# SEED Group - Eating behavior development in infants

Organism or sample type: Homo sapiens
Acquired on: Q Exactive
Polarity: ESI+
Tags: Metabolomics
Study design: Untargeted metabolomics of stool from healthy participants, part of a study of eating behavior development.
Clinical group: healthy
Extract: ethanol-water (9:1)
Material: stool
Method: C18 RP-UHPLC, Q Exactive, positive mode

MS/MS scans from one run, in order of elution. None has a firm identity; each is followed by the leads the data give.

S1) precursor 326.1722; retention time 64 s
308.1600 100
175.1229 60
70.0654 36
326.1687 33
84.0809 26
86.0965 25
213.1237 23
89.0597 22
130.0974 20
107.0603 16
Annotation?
Small ions: 130.0974 C5H12N3O+, 107.0603 C6H7N2+, 89.0597 C4H9O2+, 86.0965 C5H12N+, 84.0809 C5H10N+, 70.0654 C4H8N+. Often a marker: 89.0597 (polyethylene glycol unit), 86.0965 (leucine or isoleucine immonium), 84.0809 (lysine or pipecolate immonium); isomers are possible.

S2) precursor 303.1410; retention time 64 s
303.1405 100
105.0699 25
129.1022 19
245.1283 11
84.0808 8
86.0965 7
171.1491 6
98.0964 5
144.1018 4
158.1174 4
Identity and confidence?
Small ions: 171.1491 C9H19N2O+, 158.1174 C8H16NO2+, 144.1018 C7H14NO2+, 129.1022 C6H13N2O+, 105.0699 C8H9+, 98.0964 C6H12N+, 86.0965 C5H12N+, 84.0808 C5H10N+. Often a marker: 86.0965 (leucine or isoleucine immonium), 84.0808 (lysine or pipecolate immonium); isomers are possible.

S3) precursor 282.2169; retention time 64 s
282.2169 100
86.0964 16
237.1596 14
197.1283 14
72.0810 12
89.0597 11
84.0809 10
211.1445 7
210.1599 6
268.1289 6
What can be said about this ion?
Tentative composition C15H28N3O2+. A better scan would help confirm this.
Annotated peaks: 72.0810 = C4H10N+; 84.0809 = C5H10N+; 86.0964 = C5H12N+; 197.1283 = C10H17N2O2+ (C5H11N lost); 210.1599 = C11H20N3O+ (C4H8O lost); 211.1445 = C11H19N2O2+ (C4H9N lost); 237.1596 = C13H21N2O2+ (C2H7N lost); 282.2169 = precursor

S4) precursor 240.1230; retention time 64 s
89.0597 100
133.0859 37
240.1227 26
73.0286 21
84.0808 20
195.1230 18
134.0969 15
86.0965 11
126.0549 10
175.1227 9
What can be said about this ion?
C12H18NO4+; most likely C12H17NO4 as [M+H]+. No structure assigned.
Annotated peaks: 73.0286 = C3H5O2+; 84.0808 = C5H10N+; 86.0965 = C5H12N+; 89.0597 = C4H9O2+; 126.0549 = C6H8NO2+; 133.0859 = C6H13O3+; 134.0969 = C9H12N+; 240.1227 = precursor

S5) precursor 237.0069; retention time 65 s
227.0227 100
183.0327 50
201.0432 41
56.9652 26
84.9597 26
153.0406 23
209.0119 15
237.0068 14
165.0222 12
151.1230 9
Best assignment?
Likely calcium adduct ion: CaC9H9O5+.

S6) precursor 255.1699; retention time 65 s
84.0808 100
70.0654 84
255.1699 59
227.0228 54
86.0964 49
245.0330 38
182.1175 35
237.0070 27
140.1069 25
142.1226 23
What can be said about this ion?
Tentative composition C13H23N2O3+.
Annotated peaks: 70.0654 = C4H8N+; 84.0808 = C5H10N+; 86.0964 = C5H12N+; 140.1069 = C8H14NO+; 142.1226 = C8H16NO+; 182.1175 = C10H16NO2+ (C3H7NO lost); 255.1699 = precursor

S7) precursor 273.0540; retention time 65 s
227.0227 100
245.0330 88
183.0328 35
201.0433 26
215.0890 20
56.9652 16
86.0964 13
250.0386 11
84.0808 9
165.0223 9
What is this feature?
Small ions: 84.0808 C5H10N+.

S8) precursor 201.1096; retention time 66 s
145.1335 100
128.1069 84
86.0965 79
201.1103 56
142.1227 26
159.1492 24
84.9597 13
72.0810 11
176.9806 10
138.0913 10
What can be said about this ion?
Small ions: 128.1069 C7H14NO+, 72.0810 C4H10N+.

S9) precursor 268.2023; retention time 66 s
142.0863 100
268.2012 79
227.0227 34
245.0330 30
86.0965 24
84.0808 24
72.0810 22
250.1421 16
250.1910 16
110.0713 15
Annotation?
C14H26N3O2+; most likely C14H22N2O2 as [M+NH4]+. No structure assigned. A better scan would help confirm this.
Annotated peaks: 72.0810 = C4H10N+; 84.0808 = C5H10N+; 86.0965 = C5H12N+; 110.0713 = C5H8N3+; 142.0863 = C7H12NO2+; 250.1910 = C14H24N3O+ (H2O lost); 268.2012 = precursor
Structure candidates for C14H22N2O2 [M+NH4]+, most likely first: CC(=O)NCCCCCNCc1ccccc1O, p=0.24; something else, p=0.76

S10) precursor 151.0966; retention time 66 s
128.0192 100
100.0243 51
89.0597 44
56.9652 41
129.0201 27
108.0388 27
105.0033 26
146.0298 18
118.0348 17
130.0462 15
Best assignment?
C6H15O4+; most likely C6H14O4 as [M+H]+. No structure assigned. Some main peaks are unassigned, so the spectrum may be mixed.

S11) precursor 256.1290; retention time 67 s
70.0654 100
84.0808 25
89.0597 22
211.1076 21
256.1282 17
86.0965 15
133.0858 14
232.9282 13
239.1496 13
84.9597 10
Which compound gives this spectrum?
Tentative composition C11H18N3O4+.
Annotated peaks: 70.0654 = C4H8N+; 84.0808 = C5H10N+; 86.0965 = C5H12N+; 89.0597 = C4H9O2+; 133.0858 = C6H13O3+; 211.1076 = C10H15N2O3+ (CH3NO lost); 256.1282 = precursor

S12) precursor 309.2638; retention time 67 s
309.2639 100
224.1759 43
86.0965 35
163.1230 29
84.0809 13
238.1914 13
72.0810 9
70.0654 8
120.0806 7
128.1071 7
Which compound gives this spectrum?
Tentative formulas, best first: C17H33N4O+ (score 0.13, explains 74%). Small ions: 163.1230 C10H15N2+, 128.1071 C7H14NO+, 120.0806 C8H10N+, 86.0965 C5H12N+, 84.0809 C5H10N+, 72.0810 C4H10N+, 70.0654 C4H8N+. Often a marker: 120.0806 (phenylalanine immonium), 86.0965 (leucine or isoleucine immonium), 84.0809 (lysine or pipecolate immonium); isomers are possible.

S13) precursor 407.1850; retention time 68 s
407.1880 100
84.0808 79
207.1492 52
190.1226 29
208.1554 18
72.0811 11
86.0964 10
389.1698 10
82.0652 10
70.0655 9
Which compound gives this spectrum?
Small ions: 86.0964 C5H12N+, 84.0808 C5H10N+, 82.0652 C5H8N+, 72.0811 C4H10N+, 70.0655 C4H8N+. Often a marker: 84.0808 (lysine or pipecolate immonium); isomers are possible.

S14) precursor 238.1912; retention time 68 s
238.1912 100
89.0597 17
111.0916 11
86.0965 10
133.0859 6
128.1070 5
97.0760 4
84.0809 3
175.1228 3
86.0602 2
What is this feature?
Tentative composition C13H24N3O+. Another ion of the same compound would help confirm this.
Annotated peaks: 84.0809 = C5H10N+; 86.0602 = C4H8NO+; 86.0965 = C5H12N+; 97.0760 = C5H9N2+; 111.0916 = C6H11N2+; 128.1070 = C7H14NO+; 175.1228 = C11H15N2+ (C2H9NO lost); 238.1912 = precursor

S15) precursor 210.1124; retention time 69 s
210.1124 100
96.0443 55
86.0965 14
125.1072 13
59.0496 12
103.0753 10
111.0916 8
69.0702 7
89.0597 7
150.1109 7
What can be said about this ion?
C11H16NO3+; most likely C11H15NO3 as [M+H]+. No structure assigned.
Annotated peaks: 59.0496 = C3H7O+; 69.0702 = C5H9+; 86.0965 = C5H12N+; 96.0443 = C5H6NO+; 103.0753 = C5H11O2+; 210.1124 = precursor
